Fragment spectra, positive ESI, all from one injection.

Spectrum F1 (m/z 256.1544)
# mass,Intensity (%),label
97.0654,25,C6H9O+
109.0653,20,C7H9O+
111.0446,36,C6H7O2+
115.0759,26,C6H11O2+
121.1017,18,C9H13+
123.0809,39,C8H11O+
129.0551,16,C6H9O3+
137.0964,100,C9H13O+
139.0757,40,C8H11O2+
139.1120,18,C9H15O+
149.0964,16,C10H13O+
151.0757,16,C9H11O2+
177.0914,27,C11H13O2+
179.1070,53,C11H15O2+
191.1070,46,C12H15O2+
201.0915,20,
219.1022,27,
256.1543,34,C13H22NO4+ (precursor)
Which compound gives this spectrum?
Ion formula probably C13H22NO4+. (p = 0.57). It comes off at 9.4 min.

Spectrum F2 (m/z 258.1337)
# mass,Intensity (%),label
97.0655,64,C6H9O+
101.0604,22,C5H9O2+
109.0653,18,C7H9O+
111.0446,28,C6H7O2+
111.0809,18,C7H11O+
115.0758,25,C6H11O2+
121.1017,29,C9H13+
123.0809,100,C8H11O+
137.0964,19,C9H13O+
139.0757,41,C8H11O2+
153.0914,28,C9H13O2+
163.1120,35,C11H15O+
165.0913,18,C10H13O2+
181.0863,26,C10H13O3+
187.1121,45,
205.0866,19,C12H13O3+
205.1226,38,
223.1331,57,
Which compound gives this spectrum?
Ion formula probably C12H20NO5+. Another ion of the same compound would help confirm this. (p = 0.54). It comes off at 9.4 min.

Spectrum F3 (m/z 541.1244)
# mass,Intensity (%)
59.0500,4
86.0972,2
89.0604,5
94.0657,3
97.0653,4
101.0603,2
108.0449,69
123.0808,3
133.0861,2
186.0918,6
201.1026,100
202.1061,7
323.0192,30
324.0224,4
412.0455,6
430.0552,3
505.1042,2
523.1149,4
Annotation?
Low-mass fragments fit 108.0449 C6H6NO+, 89.0604 C4H9O2+. Candidate ion formulas, none certain: C21H25N4O11S+ (score 0.34, explains 93%). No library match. It comes off at 9.4 min.

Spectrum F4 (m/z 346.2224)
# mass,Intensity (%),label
95.0862,31,C7H11+
97.0655,83,C6H9O+
99.0446,29,C5H7O2+
101.0604,47,C5H9O2+
109.0652,30,C7H9O+
111.0809,38,C7H11O+
113.0602,32,C6H9O2+
115.0758,57,C6H11O2+
119.0860,25,C9H11+
123.0809,100,C8H11O+
137.0963,28,C9H13O+
139.0755,39,C8H11O2+
153.0916,28,C9H13O2+
169.0863,28,C9H13O3+
179.1068,25,C11H15O2+
185.0816,29,C9H13O4+
282.0864,24,
310.0829,57,
Identity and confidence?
Ion C17H32NO6+, likely [M+NH4]+ of C17H28O6; structure open. (p = 0.83). It comes off at 9.4 min.

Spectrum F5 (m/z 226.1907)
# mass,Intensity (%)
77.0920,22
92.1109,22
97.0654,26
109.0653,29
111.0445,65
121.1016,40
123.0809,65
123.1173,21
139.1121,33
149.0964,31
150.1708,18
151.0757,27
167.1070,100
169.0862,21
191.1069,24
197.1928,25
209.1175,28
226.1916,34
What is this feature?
Low-mass fragments fit 123.1173 C9H15+, 123.0809 C8H11O+, 121.1016 C9H13+, 109.0653 C7H9O+, 97.0654 C6H9O+. No confident formula. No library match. It comes off at 9.4 min.

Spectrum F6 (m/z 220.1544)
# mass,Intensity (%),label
59.0500,34,C3H7O+
84.9604,12,
85.0655,28,C5H9O+
87.0448,69,C4H7O2+
95.0862,13,C7H11+
97.0654,21,C6H9O+
109.1017,13,C8H13+
111.0809,12,C7H11O+
113.0602,100,C6H9O2+
123.0810,14,C8H11O+
134.9953,12,
161.0124,36,
161.0964,18,
163.0016,14,
178.9854,13,
179.0230,20,
185.0350,18,
185.1178,23,C10H17O3+
Identity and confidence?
Ion formula probably C10H22NO4+. (p = 0.82). It comes off at 9.4 min.

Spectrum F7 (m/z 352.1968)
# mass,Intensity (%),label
59.0500,18,C3H7O+
70.0295,20,C3H4NO+
87.0560,26,
95.0862,32,C7H11+
97.0655,57,C6H9O+
99.0446,19,C5H7O2+
101.0604,40,C5H9O2+
109.0653,26,C7H9O+
111.0810,20,C7H11O+
113.0602,24,C6H9O2+
115.0759,27,C6H11O2+
123.0810,39,C8H11O+
131.0708,32,C6H11O3+
220.9908,100,
223.0070,15,
264.0331,34,
295.1525,19,
308.0240,16,
Identity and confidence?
Ion formula probably C15H30NO8+. The call may need more than this one scan. (p = 0.72). It comes off at 9.4 min.

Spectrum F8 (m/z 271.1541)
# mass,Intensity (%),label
97.0656,29,C6H9O+
107.0860,27,C8H11+
109.0653,26,C7H9O+
111.0810,22,C7H11O+
113.0602,100,C6H9O2+
123.0809,46,C8H11O+
135.0810,33,C9H11O+
137.0599,23,C8H9O2+
139.0759,25,C8H11O2+
151.1122,27,C10H15O+
153.0914,30,C9H13O2+
169.1224,27,C10H17O2+
175.1119,26,C12H15O+
177.0914,38,C11H13O2+
179.0705,22,
193.1228,24,C12H17O2+
195.1020,44,C11H15O3+
219.1019,26,C13H15O3+
What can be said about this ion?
Ion C14H23O5+, likely [M+H]+ of C14H22O5; structure open. (p = 0.71). It comes off at 9.4 min.

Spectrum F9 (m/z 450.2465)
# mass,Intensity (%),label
63.0004,83,C2H4Cl+
73.0656,4,
87.0447,5,C4H7O2+
89.0604,100,C4H9O2+
90.0638,2,
97.0654,4,
101.0601,1,
107.0263,96,C4H8ClO+
109.0764,1,
113.0604,2,
115.0759,2,
117.0916,2,
123.0810,5,C8H11O+
133.0863,45,C6H13O3+
151.0523,47,C6H12ClO2+
177.1123,6,C8H17O4+
186.0923,1,
195.0789,13,C8H16ClO3+
Annotation?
[M+NH4]+ of C18H37ClO9; best candidate, uncertain: OCCOCCOCCOCCOCCOCCOCCOCCOCCCl. (p = 0.67). It comes off at 9.4 min.
Ranked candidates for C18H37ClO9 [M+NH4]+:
67% OCCOCCOCCOCCOCCOCCOCCOCCOCCCl
33% not listed

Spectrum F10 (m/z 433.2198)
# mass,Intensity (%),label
57.0707,4,C4H9+
63.0004,100,C2H4Cl+
71.0863,4,
87.0448,5,C4H7O2+
88.0222,4,
89.0604,86,C4H9O2+
95.0861,5,C7H11+
97.0655,9,C6H9O+
98.9848,61,CH4ClO3+
101.0604,4,C5H9O2+
107.0263,67,C4H8ClO+
109.0650,5,C7H9O+
115.0758,5,C6H11O2+
123.0809,7,C8H11O+
133.0862,22,C6H13O3+
139.0762,5,C8H11O2+
151.0523,24,C6H12ClO2+
169.0863,6,C9H13O3+
Identity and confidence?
Ion C18H38ClO9+, likely [M+H]+ of C18H37ClO9; structure open. (p = 0.71). It comes off at 9.4 min.
Ranked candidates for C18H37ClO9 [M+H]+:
46% OCCOCCOCCOCCOCCOCCOCCOCCOCCCl
54% not listed

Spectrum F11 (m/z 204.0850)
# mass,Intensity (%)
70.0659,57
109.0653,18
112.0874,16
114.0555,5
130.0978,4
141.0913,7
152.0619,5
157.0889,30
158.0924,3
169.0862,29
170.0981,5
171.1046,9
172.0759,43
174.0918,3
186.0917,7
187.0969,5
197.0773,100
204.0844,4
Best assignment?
Low-mass fragments fit 112.0874 C5H10N3+. No confident formula. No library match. It comes off at 9.4 min.

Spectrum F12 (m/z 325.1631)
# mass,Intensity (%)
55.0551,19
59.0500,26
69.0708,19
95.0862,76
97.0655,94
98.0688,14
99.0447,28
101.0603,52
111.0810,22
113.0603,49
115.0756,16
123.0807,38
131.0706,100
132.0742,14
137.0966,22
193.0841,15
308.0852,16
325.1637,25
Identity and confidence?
Low-mass fragments fit 137.0966 C9H13O+, 113.0603 C6H9O2+, 111.0810 C7H11O+, 101.0603 C5H9O2+, 99.0447 C5H7O2+, 97.0655 C6H9O+, 95.0862 C7H11+, 69.0708 C5H9+, 59.0500 C3H7O+, 55.0551 C4H7+. No confident formula. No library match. It comes off at 9.4 min.

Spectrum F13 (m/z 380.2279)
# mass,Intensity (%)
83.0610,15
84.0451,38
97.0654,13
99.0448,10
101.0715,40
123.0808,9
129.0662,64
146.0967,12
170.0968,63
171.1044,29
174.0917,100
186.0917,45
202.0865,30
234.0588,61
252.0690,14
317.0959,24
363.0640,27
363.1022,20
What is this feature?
Low-mass fragments fit 146.0967 C10H12N+, 129.0662 C5H9N2O2+, 123.0808 C8H11O+, 101.0715 C4H9N2O+, 99.0448 C5H7O2+, 97.0654 C6H9O+, 84.0451 C4H6NO+, 83.0610 C4H7N2+. Often a marker: 84.0451 (glutamate or glutamine fragment); isomers are possible. No confident formula. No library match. It comes off at 9.4 min.

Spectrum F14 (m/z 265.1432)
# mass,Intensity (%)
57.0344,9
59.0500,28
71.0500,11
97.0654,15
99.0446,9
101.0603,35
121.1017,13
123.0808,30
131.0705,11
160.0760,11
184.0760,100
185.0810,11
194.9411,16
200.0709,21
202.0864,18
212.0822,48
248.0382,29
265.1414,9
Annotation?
Low-mass fragments fit 121.1017 C9H13+, 101.0603 C5H9O2+, 99.0446 C5H7O2+, 97.0654 C6H9O+, 71.0500 C4H7O+, 59.0500 C3H7O+, 57.0344 C3H5O+. No confident formula. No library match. It comes off at 9.4 min.

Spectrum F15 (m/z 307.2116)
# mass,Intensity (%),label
59.0501,14,C3H7O+
93.0706,11,C7H9+
95.0862,21,C7H11+
97.0655,100,C6H9O+
99.0447,23,C5H7O2+
99.0811,20,C6H11O+
101.0602,34,C5H9O2+
111.0809,22,C7H11O+
113.0602,15,C6H9O2+
115.0758,21,C6H11O2+
117.0552,15,C5H9O3+
121.1017,17,C9H13+
123.0809,48,C8H11O+
137.0964,14,C9H13O+
169.0866,15,
194.9415,13,
225.1136,60,
257.1038,55,
Best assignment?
Ion formula probably C15H31O6+. (p = 0.57). It comes off at 9.4 min.

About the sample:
Source given for the study: environmental samples
Method: amino acid targeted analysis
Material: fracking fluid
Project: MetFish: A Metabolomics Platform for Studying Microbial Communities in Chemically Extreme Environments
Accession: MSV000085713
